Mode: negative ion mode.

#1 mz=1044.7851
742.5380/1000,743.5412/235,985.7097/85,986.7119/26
Tentatively the lipid PS 50:1 (C56H108NO10P, [M+CH3COO]-). Confidence 0.62. Collision energy 35.
Fragment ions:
m/z 742.5380 C41H77NO8P-
m/z 985.7097 C55H102O12P- (C3H9N lost)

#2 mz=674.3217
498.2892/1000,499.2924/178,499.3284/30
Ion formula probably C32H52NO12S-. Confidence 0.67. Collision energy 35.
Chance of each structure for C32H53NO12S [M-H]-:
CC(CCC(=O)NCCS(=O)(=O)O)C1CCC2C3CCC4CC(OC5OC(C(=O)O)C(O)C(O)C5O)CCC4(C)C3CC(O)C12C (0.18)
CC(CCC(=O)NCCS(=O)(=O)O)C1CCC2C3C(O)CC4CC(OC5OC(C(=O)O)C(O)C(O)C5O)CCC4(C)C3CCC12C (in silico) (0.03)
other (0.79)
Fragment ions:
m/z 498.2892 C26H44NO6S-

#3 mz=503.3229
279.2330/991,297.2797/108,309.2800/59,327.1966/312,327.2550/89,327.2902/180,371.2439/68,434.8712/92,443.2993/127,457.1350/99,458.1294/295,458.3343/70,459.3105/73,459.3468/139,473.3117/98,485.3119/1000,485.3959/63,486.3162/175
Ion formula probably C26H47O9-. Confidence 0.54. Collision energy 35.
Fragment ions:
m/z 279.2330 C18H31O2-
m/z 297.2797 C19H37O2-
m/z 309.2800 C20H37O2-
m/z 327.2550 C19H35O4-
m/z 327.2902 C20H39O3-
m/z 371.2439 C20H35O6-
m/z 473.3117 C25H45O8- (CH2O lost)
m/z 485.3119 C26H45O8- (H2O lost)

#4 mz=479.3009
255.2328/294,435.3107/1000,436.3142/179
Ion formula probably C27H43O7-. Confidence 0.68. Collision energy 35.
Fragment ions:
m/z 255.2328 C16H31O2-
m/z 435.3107 C26H43O5- (CO2 lost)

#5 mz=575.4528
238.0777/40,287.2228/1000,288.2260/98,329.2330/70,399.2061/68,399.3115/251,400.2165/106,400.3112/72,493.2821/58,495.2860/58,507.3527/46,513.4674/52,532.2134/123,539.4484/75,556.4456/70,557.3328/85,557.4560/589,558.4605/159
Ion formula probably C32H63O8-. Confidence 0.59. Collision energy 35.
Fragment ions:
m/z 287.2228 C16H31O4-
m/z 329.2330 C18H33O5-
m/z 399.3115 C23H43O5-

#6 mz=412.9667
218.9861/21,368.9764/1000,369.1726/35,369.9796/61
Reads as inorganic or metal-containing ion. Confidence 0.80. Collision energy 35.

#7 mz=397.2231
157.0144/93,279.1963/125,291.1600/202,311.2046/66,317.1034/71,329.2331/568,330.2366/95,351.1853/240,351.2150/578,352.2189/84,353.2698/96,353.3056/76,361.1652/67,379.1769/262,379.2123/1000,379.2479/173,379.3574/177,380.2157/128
Ion formula probably C21H33O7-. Confidence 0.89. Collision energy 35.
Fragment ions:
m/z 157.0144 C6H5O5-
m/z 279.1963 C17H27O3-
m/z 291.1600 C17H23O4-
m/z 379.2123 C21H31O6- (H2O lost)

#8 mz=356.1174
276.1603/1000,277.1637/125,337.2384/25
Ion formula probably C16H22NO6S-. Confidence 0.72. Collision energy 35.
Fragment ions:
m/z 276.1603 C16H22NO3- (SO3 lost)
